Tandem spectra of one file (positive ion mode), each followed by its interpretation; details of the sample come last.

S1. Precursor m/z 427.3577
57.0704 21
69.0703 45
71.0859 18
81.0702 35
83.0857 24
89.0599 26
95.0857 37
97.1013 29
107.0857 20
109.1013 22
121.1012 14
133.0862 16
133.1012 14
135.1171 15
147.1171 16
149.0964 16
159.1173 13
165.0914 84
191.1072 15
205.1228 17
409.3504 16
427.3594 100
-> Ion C29H47O2+, likely [M+H]+ of C29H46O2; structure open. Confidence 0.70. RT = 7.2 min.
Annotated peaks: 57.0704 = C4H9+; 69.0703 = C5H9+; 71.0859 = C5H11+; 81.0702 = C6H9+; 83.0857 = C6H11+; 95.0857 = C7H11+; 97.1013 = C7H13+; 107.0857 = C8H11+; 109.1013 = C8H13+; 135.1171 = C10H15+; 147.1171 = C11H15+; 149.0964 = C10H13O+; 159.1173 = C12H15+; 165.0914 = C10H13O2+; 191.1072 = C12H15O2+; 205.1228 = C13H17O2+; 427.3594 = C29H47O2+ precursor
Structure candidates for C29H46O2 [M+H]+, most likely first: CC(C)=CCCC(C)=CCCC(C)CCCC1(C)CCc2c(C)c(O)c(C)c(C)c2O1 0.26; other 0.74

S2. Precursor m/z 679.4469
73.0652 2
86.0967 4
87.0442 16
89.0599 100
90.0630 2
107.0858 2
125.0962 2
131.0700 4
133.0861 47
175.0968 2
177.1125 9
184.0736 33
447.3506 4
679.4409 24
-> Low-mass fragments fit 89.0599 C4H9O2+, 87.0442 C4H7O2+. Often a marker: 89.0599 (polyethylene glycol unit); isomers are possible. RT = 7.2 min

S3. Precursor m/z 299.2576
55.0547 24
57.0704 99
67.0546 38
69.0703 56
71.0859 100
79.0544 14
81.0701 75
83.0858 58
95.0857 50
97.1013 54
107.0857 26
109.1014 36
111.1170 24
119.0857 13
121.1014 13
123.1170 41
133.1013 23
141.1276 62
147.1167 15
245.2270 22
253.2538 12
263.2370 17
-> Ion C18H35O3+, likely [M+H]+ of C18H34O3; structure open. Confidence 0.83. RT = 7.2 min.
Annotated peaks: 55.0547 = C4H7+; 57.0704 = C4H9+; 67.0546 = C5H7+; 69.0703 = C5H9+; 71.0859 = C5H11+; 79.0544 = C6H7+; 81.0701 = C6H9+; 83.0858 = C6H11+; 95.0857 = C7H11+; 97.1013 = C7H13+; 107.0857 = C8H11+ loss of C10H24O3; 109.1014 = C8H13+ loss of C10H22O3; 111.1170 = C8H15+ loss of C10H20O3; 119.0857 = C9H11+ loss of C9H24O3; 123.1170 = C9H15+ loss of C9H20O3; 141.1276 = C9H17O+ loss of C9H18O2; 147.1167 = C11H15+ loss of C7H20O3; 245.2270 = C18H29+ loss of 3 H2O; 253.2538 = C17H33O+ loss of CH2O2; 263.2370 = C18H31O+ loss of 2 H2O
Structure candidates for C18H34O3 [M+H]+, most likely first: 9-Oxooctadecanoic acid, CCCCCCCCCC(=O)CCCCCCCC(=O)O 0.30; 10-Oxooctadecanoic acid, CCCCCCCCC(=O)CCCCCCCCC(=O)O 0.05; FA 18:1+1O, CCCCCCCCC1OC1CCCCCCCC(=O)O 0.04; other 0.61

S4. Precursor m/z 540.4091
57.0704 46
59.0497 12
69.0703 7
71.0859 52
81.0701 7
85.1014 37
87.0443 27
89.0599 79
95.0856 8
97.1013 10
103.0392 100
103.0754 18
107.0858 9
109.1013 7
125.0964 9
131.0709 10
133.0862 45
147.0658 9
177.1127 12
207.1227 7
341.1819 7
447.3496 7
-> Tentatively CCCCCCCCCCCCCOCCOCCOCCOCCOCCOCCOCC(=O)O or a related isomer (C27H54O9, [M+NH4]+). Confidence 0.66. RT = 7.2 min.
Annotated peaks: 57.0704 = C4H9+; 59.0497 = C3H7O+; 69.0703 = C5H9+; 71.0859 = C5H11+; 81.0701 = C6H9+; 85.1014 = C6H13+; 87.0443 = C4H7O2+; 89.0599 = C4H9O2+; 95.0856 = C7H11+; 97.1013 = C7H13+; 103.0392 = C4H7O3+; 103.0754 = C5H11O2+; 107.0858 = C8H11+; 109.1013 = C8H13+; 131.0709 = C6H11O3+; 147.0658 = C6H11O4+; 177.1127 = C8H17O4+; 207.1227 = C9H19O5+; 341.1819 = C14H29O9+ loss of C13H29N
Structure candidates for C27H54O9 [M+NH4]+, most likely first: CCCCCCCCCCCCCOCCOCCOCCOCCOCCOCCOCC(=O)O 0.66; other 0.34

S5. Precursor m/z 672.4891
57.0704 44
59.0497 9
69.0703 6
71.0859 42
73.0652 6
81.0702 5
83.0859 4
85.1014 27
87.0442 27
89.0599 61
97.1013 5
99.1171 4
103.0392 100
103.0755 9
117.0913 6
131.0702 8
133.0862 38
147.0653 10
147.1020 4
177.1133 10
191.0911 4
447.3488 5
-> Tentatively CCCCCCCCCCCCCOCCOCCOCCOCCOCCOCCOCCOCCOCCOCC(=O)O or a related isomer (C33H66O12, [M+NH4]+). Confidence 0.53. RT = 7.2 min.
Annotated peaks: 57.0704 = C4H9+; 59.0497 = C3H7O+; 69.0703 = C5H9+; 71.0859 = C5H11+; 73.0652 = C4H9O+; 81.0702 = C6H9+; 83.0859 = C6H11+; 85.1014 = C6H13+; 87.0442 = C4H7O2+; 89.0599 = C4H9O2+; 97.1013 = C7H13+; 99.1171 = C7H15+; 103.0392 = C4H7O3+; 103.0755 = C5H11O2+; 117.0913 = C6H13O2+; 131.0702 = C6H11O3+; 147.0653 = C6H11O4+; 177.1133 = C8H17O4+; 191.0911 = C8H15O5+
Structure candidates for C33H66O12 [M+NH4]+, most likely first: CCCCCCCCCCCCCOCCOCCOCCOCCOCCOCCOCCOCCOCCOCC(=O)O 0.53; other 0.47

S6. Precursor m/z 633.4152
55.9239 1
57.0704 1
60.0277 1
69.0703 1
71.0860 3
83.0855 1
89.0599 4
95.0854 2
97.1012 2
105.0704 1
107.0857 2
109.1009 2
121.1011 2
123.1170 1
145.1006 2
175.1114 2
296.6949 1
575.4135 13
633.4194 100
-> Ion C31H62NaO11+, likely [M+Na]+ of C31H62O11; structure open. Class: Carboxylic acids and derivatives. Another ion of the same compound would help confirm this. Confidence 0.87. RT = 7.2 min.
Annotated peaks: 57.0704 = C4H9+; 69.0703 = C5H9+; 71.0860 = C5H11+; 83.0855 = C6H11+; 89.0599 = C4H9O2+; 95.0854 = C7H11+; 97.1012 = C7H13+; 105.0704 = C8H9+; 107.0857 = C8H11+; 109.1009 = C8H13+; 123.1170 = C9H15+; 145.1006 = C11H13+; 175.1114 = C12H15O+; 633.4194 = C31H62NaO11+ precursor

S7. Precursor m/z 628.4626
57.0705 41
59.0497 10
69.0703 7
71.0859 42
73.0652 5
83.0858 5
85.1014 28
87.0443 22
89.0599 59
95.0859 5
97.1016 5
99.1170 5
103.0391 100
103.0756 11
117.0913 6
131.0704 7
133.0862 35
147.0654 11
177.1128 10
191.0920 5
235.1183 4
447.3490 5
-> Tentatively CCCCCCCCCCCCCOCCOCCOCCOCCOCCOCCOCCOCCOCC(=O)O or a related isomer (C31H62O11, [M+NH4]+). Confidence 0.57. RT = 7.2 min.
Annotated peaks: 57.0705 = C4H9+; 59.0497 = C3H7O+; 69.0703 = C5H9+; 71.0859 = C5H11+; 73.0652 = C4H9O+; 83.0858 = C6H11+; 85.1014 = C6H13+; 87.0443 = C4H7O2+; 89.0599 = C4H9O2+; 95.0859 = C7H11+; 97.1016 = C7H13+; 99.1170 = C7H15+; 103.0391 = C4H7O3+; 103.0756 = C5H11O2+; 117.0913 = C6H13O2+; 131.0704 = C6H11O3+; 147.0654 = C6H11O4+; 177.1128 = C8H17O4+; 191.0920 = C8H15O5+; 235.1183 = C10H19O6+
Structure candidates for C31H62O11 [M+NH4]+, most likely first: CCCCCCCCCCCCCOCCOCCOCCOCCOCCOCCOCCOCCOCC(=O)O 0.57; other 0.43

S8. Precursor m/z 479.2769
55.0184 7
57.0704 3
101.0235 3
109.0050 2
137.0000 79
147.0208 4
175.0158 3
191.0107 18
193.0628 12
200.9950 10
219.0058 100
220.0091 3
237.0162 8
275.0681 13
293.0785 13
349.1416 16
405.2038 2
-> Candidate ion formulas, none certain: C23H44O8P+, score 0.72; C28H40NaO5+, score 0.10. If right, neutral C23H43O8P, [M+H]+. Under C23H44O8P+: main product ions: 349.1416 C15H26O7P+, 293.0785 C11H18O7P+, 237.0162 C7H10O7P+, 219.0058 C7H8O6P+, 200.9950 C7H6O5P+, 193.0628 C7H14O4P+, 191.0107 C6H8O5P+, 137.0000 C3H6O4P+, 55.0184 C3H3O+. RT = 7.2 min

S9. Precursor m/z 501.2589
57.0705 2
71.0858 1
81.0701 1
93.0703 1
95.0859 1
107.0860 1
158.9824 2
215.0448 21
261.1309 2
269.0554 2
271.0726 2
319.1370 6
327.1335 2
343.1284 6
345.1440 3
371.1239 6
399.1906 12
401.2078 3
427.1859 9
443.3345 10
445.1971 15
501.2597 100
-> Losses from the precursor: C4H8 to 445.1971. Low-mass fragments fit 107.0860 C8H11+, 95.0859 C7H11+, 93.0703 C7H9+, 81.0701 C6H9+, 57.0705 C4H9+. RT = 7.2 min

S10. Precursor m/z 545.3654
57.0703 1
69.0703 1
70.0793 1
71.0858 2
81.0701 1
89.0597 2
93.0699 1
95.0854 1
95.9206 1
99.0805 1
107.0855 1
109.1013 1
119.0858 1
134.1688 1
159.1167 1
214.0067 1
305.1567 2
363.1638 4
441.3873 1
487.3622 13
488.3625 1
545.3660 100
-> Tentatively CCCCCCCCCCCCCOCCOCCOCCOCCOCCOCCOCC(=O)O or a related isomer (C27H54O9, [M+Na]+). Confidence 0.69. RT = 7.2 min.
Annotated peaks: 57.0703 = C4H9+; 69.0703 = C5H9+; 71.0858 = C5H11+; 81.0701 = C6H9+; 89.0597 = C4H9O2+; 93.0699 = C7H9+; 95.0854 = C7H11+; 99.0805 = C6H11O+; 107.0855 = C8H11+; 109.1013 = C8H13+; 119.0858 = C9H11+; 159.1167 = C12H15+; 305.1567 = C12H26NaO7+; 363.1638 = C14H28NaO9+ loss of C13H26; 545.3660 = C27H54NaO9+ precursor
Structure candidates for C27H54O9 [M+Na]+, most likely first: CCCCCCCCCCCCCOCCOCCOCCOCCOCCOCCOCC(=O)O 0.69; other 0.31

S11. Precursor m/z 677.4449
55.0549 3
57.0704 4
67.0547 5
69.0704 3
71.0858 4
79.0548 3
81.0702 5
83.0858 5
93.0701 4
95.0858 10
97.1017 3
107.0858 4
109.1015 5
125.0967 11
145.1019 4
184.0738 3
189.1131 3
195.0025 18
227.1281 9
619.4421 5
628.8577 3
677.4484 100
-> Ion C33H66NaO12+, likely [M+Na]+ of C33H66O12; structure open. Class: Carboxylic acids and derivatives. Another ion of the same compound would help confirm this. Confidence 0.92. RT = 7.2 min.
Annotated peaks: 55.0549 = C4H7+; 57.0704 = C4H9+; 67.0547 = C5H7+; 69.0704 = C5H9+; 71.0858 = C5H11+; 79.0548 = C6H7+; 81.0702 = C6H9+; 83.0858 = C6H11+; 93.0701 = C7H9+; 95.0858 = C7H11+; 97.1017 = C7H13+; 107.0858 = C8H11+; 109.1015 = C8H13+; 145.1019 = C11H13+; 184.0738 = C9H12O4+•; 189.1131 = C9H17O4+; 227.1281 = C12H19O4+; 677.4484 = C33H66NaO12+ precursor

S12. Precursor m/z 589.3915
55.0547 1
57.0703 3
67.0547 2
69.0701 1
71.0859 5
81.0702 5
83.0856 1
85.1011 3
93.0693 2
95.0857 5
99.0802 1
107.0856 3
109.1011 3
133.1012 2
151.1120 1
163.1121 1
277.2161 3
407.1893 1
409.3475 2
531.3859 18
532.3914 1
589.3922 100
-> Ion C29H58NaO10+, likely [M+Na]+ of C29H58O10; structure open. Confidence 0.80. RT = 7.2 min.
Annotated peaks: 55.0547 = C4H7+; 57.0703 = C4H9+; 67.0547 = C5H7+; 69.0701 = C5H9+; 71.0859 = C5H11+; 81.0702 = C6H9+; 83.0856 = C6H11+; 85.1011 = C6H13+; 93.0693 = C7H9+; 95.0857 = C7H11+; 99.0802 = C6H11O+; 107.0856 = C8H11+; 109.1011 = C8H13+; 151.1120 = C10H15O+; 163.1121 = C11H15O+; 277.2161 = C18H29O2+; 407.1893 = C16H32NaO10+ loss of C13H26; 531.3859 = C27H56NaO8+ loss of C2H2O2; 589.3922 = C29H58NaO10+ precursor
Structure candidates for C29H58O10 [M+Na]+, most likely first: CCCCCCCCCCCCCOCCOCCOCCOCCOCCOCCOCCOCC(=O)O 0.44; other 0.56

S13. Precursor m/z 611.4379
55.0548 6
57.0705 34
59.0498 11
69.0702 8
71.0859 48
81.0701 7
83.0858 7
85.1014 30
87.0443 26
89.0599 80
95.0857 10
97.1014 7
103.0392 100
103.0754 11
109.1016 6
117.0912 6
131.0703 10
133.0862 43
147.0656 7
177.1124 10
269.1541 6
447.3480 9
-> Tentatively CCCCCCCCCCCCCOCCOCCOCCOCCOCCOCCOCCOCCOCC(=O)O or a related isomer (C31H62O11, [M+H]+). Confidence 0.52. RT = 7.2 min.
Annotated peaks: 55.0548 = C4H7+; 57.0705 = C4H9+; 59.0498 = C3H7O+; 69.0702 = C5H9+; 71.0859 = C5H11+; 81.0701 = C6H9+; 83.0858 = C6H11+; 85.1014 = C6H13+; 87.0443 = C4H7O2+; 89.0599 = C4H9O2+; 95.0857 = C7H11+; 97.1014 = C7H13+; 103.0392 = C4H7O3+; 103.0754 = C5H11O2+; 109.1016 = C8H13+; 117.0912 = C6H13O2+; 131.0703 = C6H11O3+; 147.0656 = C6H11O4+; 177.1124 = C8H17O4+; 269.1541 = C18H21O2+; 447.3480 = C28H47O4+ loss of C3H16O7
Structure candidates for C31H62O11 [M+H]+, most likely first: CCCCCCCCCCCCCOCCOCCOCCOCCOCCOCCOCCOCCOCC(=O)O 0.52; other 0.48

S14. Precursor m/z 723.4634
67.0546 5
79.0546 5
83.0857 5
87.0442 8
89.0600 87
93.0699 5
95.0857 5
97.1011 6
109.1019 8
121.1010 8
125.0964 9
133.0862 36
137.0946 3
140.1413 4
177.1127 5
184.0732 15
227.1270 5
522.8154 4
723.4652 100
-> Candidate ion formulas, none certain: C35H67N2O13+, score 0.19. Low-mass fragments fit 109.1019 C8H13+, 97.1011 C7H13+, 95.0857 C7H11+, 93.0699 C7H9+, 89.0600 C4H9O2+, 87.0442 C4H7O2+, 83.0857 C6H11+, 79.0546 C6H7+, 67.0546 C5H7+. Often a marker: 89.0600 (polyethylene glycol unit); isomers are possible. RT = 7.3 min

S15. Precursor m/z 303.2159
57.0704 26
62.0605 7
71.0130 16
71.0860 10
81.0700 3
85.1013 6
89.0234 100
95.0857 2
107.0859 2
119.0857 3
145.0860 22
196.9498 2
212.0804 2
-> [M+H]+ of C16H30O5; best candidate, uncertain: dibutyl 2-butoxybutanedioate, CCCCOC(=O)CC(OCCCC)C(=O)OCCCC. Confidence 0.57. RT = 7.3 min.
Annotated peaks: 57.0704 = C4H9+; 71.0130 = C3H3O2+; 71.0860 = C5H11+; 85.1013 = C6H13+; 89.0234 = C3H5O3+; 145.0860 = C7H13O3+ loss of C9H18O2
Structure candidates for C16H30O5 [M+H]+, most likely first: dibutyl 2-butoxybutanedioate, CCCCOC(=O)CC(OCCCC)C(=O)OCCCC 0.57; bis(2-methylpropyl) 2-(2-methylpropoxy)butanedioate, CC(C)COC(=O)CC(OCC(C)C)C(=O)OCC(C)C 0.09; other 0.34

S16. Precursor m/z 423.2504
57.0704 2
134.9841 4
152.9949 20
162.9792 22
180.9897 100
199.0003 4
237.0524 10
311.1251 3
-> [M+H]+ of C20H39O7P; best candidate, uncertain: dibutyl 2-dibutoxyphosphorylbutanedioate, CCCCOC(=O)CC(C(=O)OCCCC)P(=O)(OCCCC)OCCCC. Class: Organic phosphonic acids and derivatives. Confidence 0.64. RT = 7.3 min.
Annotated peaks: 152.9949 = C3H6O5P+; 162.9792 = C4H4O5P+; 180.9897 = C4H6O6P+; 237.0524 = C8H14O6P+ loss of C12H26O
Structure candidates for C20H39O7P [M+H]+, most likely first: dibutyl 2-dibutoxyphosphorylbutanedioate, CCCCOC(=O)CC(C(=O)OCCCC)P(=O)(OCCCC)OCCCC 0.64; other 0.36

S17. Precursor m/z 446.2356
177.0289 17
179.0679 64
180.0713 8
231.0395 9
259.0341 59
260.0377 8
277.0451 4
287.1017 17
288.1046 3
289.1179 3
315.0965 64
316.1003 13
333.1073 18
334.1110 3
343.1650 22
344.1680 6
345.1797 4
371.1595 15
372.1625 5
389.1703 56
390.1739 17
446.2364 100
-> Ion C20H39NaO7P+, likely [M+Na]+ of C20H39O7P; structure open. What was isolated is the M+1 isotope of that ion. Confidence 0.85. RT = 7.3 min

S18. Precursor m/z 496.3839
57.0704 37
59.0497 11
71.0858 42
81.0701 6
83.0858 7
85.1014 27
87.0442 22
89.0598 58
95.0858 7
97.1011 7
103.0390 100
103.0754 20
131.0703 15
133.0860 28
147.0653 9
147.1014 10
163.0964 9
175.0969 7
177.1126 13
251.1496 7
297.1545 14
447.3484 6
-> Tentatively CCCCCCCCCCCCCOCCOCCOCCOCCOCCOCC(=O)O or a related isomer (C25H50O8, [M+NH4]+). Confidence 0.60. RT = 7.3 min.
Annotated peaks: 57.0704 = C4H9+; 59.0497 = C3H7O+; 71.0858 = C5H11+; 81.0701 = C6H9+; 83.0858 = C6H11+; 85.1014 = C6H13+; 87.0442 = C4H7O2+; 89.0598 = C4H9O2+; 95.0858 = C7H11+; 97.1011 = C7H13+; 103.0390 = C4H7O3+; 103.0754 = C5H11O2+; 131.0703 = C6H11O3+; 147.0653 = C6H11O4+; 147.1014 = C7H15O3+; 163.0964 = C7H15O4+; 175.0969 = C8H15O4+; 177.1126 = C8H17O4+; 251.1496 = C11H23O6+; 297.1545 = C12H25O8+ loss of C13H29N
Structure candidates for C25H50O8 [M+NH4]+, most likely first: CCCCCCCCCCCCCOCCOCCOCCOCCOCCOCC(=O)O 0.60; other 0.40

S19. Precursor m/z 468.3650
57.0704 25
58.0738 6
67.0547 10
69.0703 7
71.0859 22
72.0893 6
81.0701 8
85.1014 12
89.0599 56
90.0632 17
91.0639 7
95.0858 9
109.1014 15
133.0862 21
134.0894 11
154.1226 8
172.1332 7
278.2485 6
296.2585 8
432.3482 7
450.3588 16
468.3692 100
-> Low-mass fragments fit 154.1226 C9H16NO+, 109.1014 C8H13+, 95.0858 C7H11+, 89.0599 C4H9O2+, 85.1014 C6H13+, 81.0701 C6H9+, 71.0859 C5H11+, 69.0703 C5H9+, 67.0547 C5H7+, 57.0704 C4H9+. Often a marker: 89.0599 (polyethylene glycol unit); isomers are possible. RT = 7.3 min

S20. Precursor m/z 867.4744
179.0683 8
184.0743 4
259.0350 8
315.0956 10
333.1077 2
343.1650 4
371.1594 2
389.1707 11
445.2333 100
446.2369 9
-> Tentative composition C40H78NaO14P2+. Confidence 0.73. RT = 7.3 min.
Annotated peaks: 179.0683 = C8H12NaO3+; 259.0350 = C8H13NaO6P+; 343.1650 = C15H29NaO5P+; 389.1707 = C16H31NaO7P+; 445.2333 = C20H39NaO7P+

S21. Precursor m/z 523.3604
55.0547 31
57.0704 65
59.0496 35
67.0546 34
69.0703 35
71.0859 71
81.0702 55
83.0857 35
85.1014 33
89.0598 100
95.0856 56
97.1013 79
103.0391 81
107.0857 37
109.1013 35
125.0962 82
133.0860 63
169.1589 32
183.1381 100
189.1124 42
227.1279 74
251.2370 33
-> Candidate ion formulas, none certain: C30H51O7+, score 0.30. Low-mass fragments fit 169.1589 C11H21O+, 109.1013 C8H13+, 107.0857 C8H11+, 103.0391 C4H7O3+, 97.1013 C7H13+, 95.0856 C7H11+, 89.0598 C4H9O2+, 85.1014 C6H13+, 83.0857 C6H11+, 81.0702 C6H9+, 71.0859 C5H11+, 69.0703 C5H9+, 67.0546 C5H7+, 59.0496 C3H7O+, 57.0704 C4H9+, 55.0547 C4H7+. Often a marker: 89.0598 (polyethylene glycol unit); isomers are possible. RT = 7.3 min

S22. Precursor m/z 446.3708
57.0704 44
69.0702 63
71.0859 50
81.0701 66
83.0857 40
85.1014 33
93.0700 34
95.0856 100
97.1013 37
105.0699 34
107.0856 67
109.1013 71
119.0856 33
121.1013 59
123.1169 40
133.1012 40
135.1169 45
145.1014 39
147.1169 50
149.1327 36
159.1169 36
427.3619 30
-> Low-mass fragments fit 159.1169 C12H15+, 149.1327 C11H17+, 147.1169 C11H15+, 145.1014 C11H13+, 135.1169 C10H15+, 123.1169 C9H15+, 119.0856 C9H11+, 109.1013 C8H13+, 107.0856 C8H11+, 105.0699 C8H9+, 97.1013 C7H13+, 95.0856 C7H11+, 93.0700 C7H9+, 85.1014 C6H13+, 83.0857 C6H11+, 81.0701 C6H9+, 71.0859 C5H11+, 69.0702 C5H9+, 57.0704 C4H9+. RT = 7.3 min

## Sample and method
Sample origin: Homo sapiens
Acquired on: Q Exactive
Method: C18 RP-UHPLC Q Exactive positive
Material: feces
Extract: 90% methanol
Swab type: S3
Data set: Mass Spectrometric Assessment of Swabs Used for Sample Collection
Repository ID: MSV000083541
